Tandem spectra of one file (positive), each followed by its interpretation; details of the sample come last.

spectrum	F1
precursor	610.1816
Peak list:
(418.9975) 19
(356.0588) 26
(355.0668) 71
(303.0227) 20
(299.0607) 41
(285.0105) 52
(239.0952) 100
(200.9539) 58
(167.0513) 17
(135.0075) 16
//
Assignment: Likely siloxane background ion. (p = 0.95). Observed at 9.8 min.

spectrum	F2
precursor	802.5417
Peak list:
(743.4481) 17
(620.4677) 13
(619.4669) 35
(362.9288) 11
(294.9483) 11
(226.9518) 37
(226.9269) 16
(184.0733) 100 C5H15NO4P+
(158.9665) 13
(146.9838) 36 C4H4O4P+
//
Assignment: Tentatively the lipid PC 38:8 (C46H76NO8P, [M+H]+). A better scan would help confirm this. (p = 0.61). Observed at 10.9 min.

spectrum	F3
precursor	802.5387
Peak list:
(743.4467) 4
(620.4677) 9
(619.4700) 13
(597.4897) 4
(270.9778) 7
(226.9513) 11
(184.0738) 100 C5H15NO4P+
(158.9635) 4
(146.9829) 18 C4H4O4P+
//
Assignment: Tentatively the lipid PC 38:7;O (C46H78NO9P, [M+H-H2O]+). (p = 0.59). Observed at 9.8 min.

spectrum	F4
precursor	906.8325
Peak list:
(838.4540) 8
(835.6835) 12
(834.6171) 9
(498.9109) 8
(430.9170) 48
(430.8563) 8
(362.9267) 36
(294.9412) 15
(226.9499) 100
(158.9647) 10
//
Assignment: Probably not a sample metabolite as such: salt cluster ion, C13H9O22F6Na12+. A better scan would help confirm this. (p = 0.60). Observed at 11.1 min.

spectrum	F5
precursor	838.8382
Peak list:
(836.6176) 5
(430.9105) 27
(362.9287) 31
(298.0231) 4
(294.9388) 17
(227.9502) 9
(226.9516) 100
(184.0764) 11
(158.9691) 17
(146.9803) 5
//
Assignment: Probably not a sample metabolite as such: salt cluster ion, C12H8O20F6Na11+. (p = 0.89). Observed at 10.8 min.

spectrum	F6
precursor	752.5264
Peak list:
(711.3658) 11
(710.3944) 18
(709.3772) 32
(709.3243) 11
(616.5671) 24 C40H74NO3+
(569.4514) 22
(547.4724) 12 C35H63O4+
(226.9498) 18
(184.0753) 100
(146.9873) 26
//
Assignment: Tentatively the lipid PC 34:5 (C42H74NO8P, [M+H]+). A better scan would help confirm this. (p = 0.61). Observed at 10.8 min.

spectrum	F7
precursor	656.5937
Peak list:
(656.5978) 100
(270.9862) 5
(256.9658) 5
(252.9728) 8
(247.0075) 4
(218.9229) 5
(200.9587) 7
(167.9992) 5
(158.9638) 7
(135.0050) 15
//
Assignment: Tentative composition C41H79NNaO3+. This ion alone may not settle the call. Observed at 11.0 min.

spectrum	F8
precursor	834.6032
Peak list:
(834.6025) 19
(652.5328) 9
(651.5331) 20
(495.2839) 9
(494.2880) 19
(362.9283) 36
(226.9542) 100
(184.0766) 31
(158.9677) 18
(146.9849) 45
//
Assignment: Tentative composition C48H85NO8P+. A better scan would help confirm this. Observed at 10.8 min.

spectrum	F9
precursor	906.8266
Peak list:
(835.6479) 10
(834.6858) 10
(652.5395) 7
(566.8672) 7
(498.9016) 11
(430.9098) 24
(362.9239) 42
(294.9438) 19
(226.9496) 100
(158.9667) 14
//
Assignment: Probably not a sample metabolite as such: salt cluster ion, C13H13O26Na14+. (p = 0.90). Observed at 11.0 min.

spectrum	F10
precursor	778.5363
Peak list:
(720.4806) 11
(719.4686) 33 C41H68O8P+ (C3H9N lost)
(643.5792) 15
(642.5782) 45
(596.4720) 34
(595.4565) 47
(574.4853) 13 C36H64NO4+
(573.4891) 26 C37H65O4+
(184.0741) 91 C5H15NO4P+
(146.9820) 100
//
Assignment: Tentative composition C44H77NO8P+. (p = 0.76). Observed at 10.7 min.

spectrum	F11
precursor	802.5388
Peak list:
(802.5389) 41 precursor
(744.4860) 12
(744.4347) 11
(743.4600) 25 C43H68O8P+ (C3H9N lost)
(619.4470) 16
(430.9132) 12
(362.9352) 13
(226.9532) 69
(184.0748) 100
(146.9845) 23 C4H4O4P+
//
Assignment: Tentative composition C46H77NO8P+. (p = 0.61). Observed at 10.9 min.

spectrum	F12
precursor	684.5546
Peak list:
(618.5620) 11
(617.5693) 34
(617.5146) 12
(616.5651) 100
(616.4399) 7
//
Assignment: Likely inorganic or metal-containing ion. (p = 0.80). Observed at 10.6 min.

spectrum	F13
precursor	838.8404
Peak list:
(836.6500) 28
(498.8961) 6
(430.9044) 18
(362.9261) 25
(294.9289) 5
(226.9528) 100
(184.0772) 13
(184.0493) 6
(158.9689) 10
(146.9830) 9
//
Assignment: Probably not a sample metabolite as such: salt cluster ion, C12H8O20F6Na11+. A better scan would help confirm this. (p = 0.88). Observed at 10.5 min.

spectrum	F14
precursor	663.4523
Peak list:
(608.3887) 7
(607.3957) 28 C38H56O4P+ (C4H8 lost)
(552.3311) 19
(551.3245) 49 C34H48O4P+
(551.2660) 10
(496.2627) 28
(495.2659) 100 C30H40O4P+
(440.2115) 11
(439.2015) 27 C26H32O4P+
(383.1330) 13
//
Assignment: [M+H]+ of C42H63O4P, probably Tris(2,4-di-tert-butylphenyl)phosphate, CC(C)(C)c1ccc(OP(=O)(Oc2ccc(C(C)(C)C)cc2C(C)(C)C)Oc2ccc(C(C)(C)C)cc2C(C)(C)C)c(C(C)(C)C)c1. Class: Organic phosphoric acids and derivatives. (p = 0.82). Observed at 9.9 min.
Chance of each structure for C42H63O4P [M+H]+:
  Tris(2,4-di-tert-butylphenyl)phosphate, CC(C)(C)c1ccc(OP(=O)(Oc2ccc(C(C)(C)C)cc2C(C)(C)C)Oc2ccc(C(C)(C)C)cc2C(C)(C)C)c(C(C)(C)C)c1, p=0.82
  not listed, p=0.18

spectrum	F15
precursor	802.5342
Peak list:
(802.5436) 13 precursor
(743.4599) 8 C43H68O8P+ (C3H9N lost)
(620.4708) 11
(619.4567) 10
(270.9795) 8
(226.9505) 21
(185.0777) 10
(184.0738) 100 C5H15NO4P+
(158.9641) 10
(146.9823) 22
//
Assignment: Likely formula C46H76NO8P ([M+H]+, ion C46H77NO8P+). Class: Glycerophospholipids. (p = 0.76). Observed at 10.3 min.

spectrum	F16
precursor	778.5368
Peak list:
(778.5314) 22 precursor
(719.4629) 16 C41H68O8P+ (C3H9N lost)
(596.4520) 15
(595.4689) 47
(595.4023) 12
(574.4941) 10
(573.4891) 23 C37H65O4+
(226.9551) 12
(184.0754) 47
(146.9838) 100 C4H4O4P+
//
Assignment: Probably PC 36:6, C44H76NO8P, as [M+H]+. (p = 0.76). Observed at 11.2 min.

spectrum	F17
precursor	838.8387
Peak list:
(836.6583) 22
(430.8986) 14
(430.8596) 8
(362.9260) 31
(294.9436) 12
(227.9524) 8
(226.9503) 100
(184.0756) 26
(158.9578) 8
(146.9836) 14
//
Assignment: Probably not a sample metabolite as such: salt cluster ion, C12H8O20F6Na11+. A better scan would help confirm this. (p = 0.88). Observed at 10.6 min.

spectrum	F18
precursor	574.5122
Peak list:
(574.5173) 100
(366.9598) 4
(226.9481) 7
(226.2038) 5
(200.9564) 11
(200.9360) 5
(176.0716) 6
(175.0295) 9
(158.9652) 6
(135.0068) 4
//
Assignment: The ion is C35H69NNaO3+. This ion alone may not settle the call. Observed at 9.7 min.

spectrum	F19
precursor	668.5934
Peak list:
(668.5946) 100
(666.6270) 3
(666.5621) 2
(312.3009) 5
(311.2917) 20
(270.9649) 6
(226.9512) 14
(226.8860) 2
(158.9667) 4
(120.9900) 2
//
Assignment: Likely inorganic or metal-containing ion. (p = 0.80). Observed at 10.7 min.

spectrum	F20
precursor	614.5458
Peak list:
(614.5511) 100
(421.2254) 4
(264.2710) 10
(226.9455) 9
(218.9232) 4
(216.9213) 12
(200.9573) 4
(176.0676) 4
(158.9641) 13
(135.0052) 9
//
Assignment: Tentative composition C38H73NNaO3+. This ion alone may not settle the call. Observed at 10.0 min.

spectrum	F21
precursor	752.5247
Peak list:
(693.4482) 18 C39H66O8P+ (C3H9N lost)
(570.4488) 8
(569.4491) 22
(548.4821) 7
(547.4694) 17
(226.9540) 15
(216.9199) 17
(216.8872) 8
(184.0729) 100 C5H15NO4P+
(146.9838) 41 C4H4O4P+
//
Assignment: Tentative composition C42H75NO8P+. (p = 0.50). Observed at 10.3 min.

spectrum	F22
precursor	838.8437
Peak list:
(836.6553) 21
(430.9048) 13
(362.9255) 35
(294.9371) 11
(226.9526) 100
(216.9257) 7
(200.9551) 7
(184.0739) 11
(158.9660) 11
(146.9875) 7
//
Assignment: Probably not a sample metabolite as such: salt cluster ion, C12H8O20F6Na11+. A better scan would help confirm this. (p = 0.76). Observed at 10.5 min.

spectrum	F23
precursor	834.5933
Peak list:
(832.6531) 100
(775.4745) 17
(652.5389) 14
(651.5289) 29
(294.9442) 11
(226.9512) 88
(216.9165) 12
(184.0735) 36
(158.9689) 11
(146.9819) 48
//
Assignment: Tentative composition C48H85NO8P+. A better scan would help confirm this. Much of the strong signal is not assigned to this ion. Observed at 10.2 min.

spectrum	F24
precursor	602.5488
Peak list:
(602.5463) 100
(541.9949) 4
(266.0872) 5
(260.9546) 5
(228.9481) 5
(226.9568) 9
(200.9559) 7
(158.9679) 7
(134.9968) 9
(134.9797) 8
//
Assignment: Tentative composition C37H73NNaO3+. This ion alone may not settle the call. Observed at 10.3 min.

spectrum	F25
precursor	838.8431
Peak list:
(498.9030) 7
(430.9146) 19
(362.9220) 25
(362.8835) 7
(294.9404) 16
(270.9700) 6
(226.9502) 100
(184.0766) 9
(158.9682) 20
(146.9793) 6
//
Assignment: Probably not a sample metabolite as such: salt cluster ion, C12H8O20F6Na11+. (p = 0.89). Observed at 10.8 min.

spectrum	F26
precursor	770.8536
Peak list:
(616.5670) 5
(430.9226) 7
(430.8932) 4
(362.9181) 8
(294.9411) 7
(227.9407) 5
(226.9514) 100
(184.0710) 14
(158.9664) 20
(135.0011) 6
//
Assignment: Probably not a sample metabolite as such: salt cluster ion, C11H7O18F6Na10+. (p = 0.90). Observed at 10.6 min.

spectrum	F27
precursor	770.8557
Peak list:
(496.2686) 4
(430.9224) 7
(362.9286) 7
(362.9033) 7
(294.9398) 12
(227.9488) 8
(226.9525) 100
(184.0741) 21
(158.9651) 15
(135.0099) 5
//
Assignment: Probably not a sample metabolite as such: salt cluster ion, C11H7O18F6Na10+. (p = 0.90). Observed at 10.4 min.

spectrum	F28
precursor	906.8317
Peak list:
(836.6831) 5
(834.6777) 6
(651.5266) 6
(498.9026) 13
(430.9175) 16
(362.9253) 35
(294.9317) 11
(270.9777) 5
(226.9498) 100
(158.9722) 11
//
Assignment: Probably not a sample metabolite as such: salt cluster ion, C13H9O22F6Na12+. A better scan would help confirm this. (p = 0.78). Observed at 11.2 min.

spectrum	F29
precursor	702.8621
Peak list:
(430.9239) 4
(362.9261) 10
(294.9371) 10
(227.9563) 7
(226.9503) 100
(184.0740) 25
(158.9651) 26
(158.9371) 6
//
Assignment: Probably not a sample metabolite as such: salt cluster ion, C10O10F15Na6+. (p = 0.64). Observed at 10.8 min.

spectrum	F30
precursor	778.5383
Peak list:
(778.5462) 7 precursor
(720.4506) 7
(719.4517) 9
(596.4743) 9
(595.4644) 18
(573.4860) 7 C37H65O4+
(226.9530) 6
(184.0732) 100 C5H15NO4P+
(147.9908) 6
(146.9842) 43 C4H4O4P+
//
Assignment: Likely formula C44H76NO8P ([M+H]+, ion C44H77NO8P+). Class: Glycerophospholipids. (p = 0.80). Observed at 10.2 min.

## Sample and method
Source given for the study: animalia
Acquired on: maXis
Preparation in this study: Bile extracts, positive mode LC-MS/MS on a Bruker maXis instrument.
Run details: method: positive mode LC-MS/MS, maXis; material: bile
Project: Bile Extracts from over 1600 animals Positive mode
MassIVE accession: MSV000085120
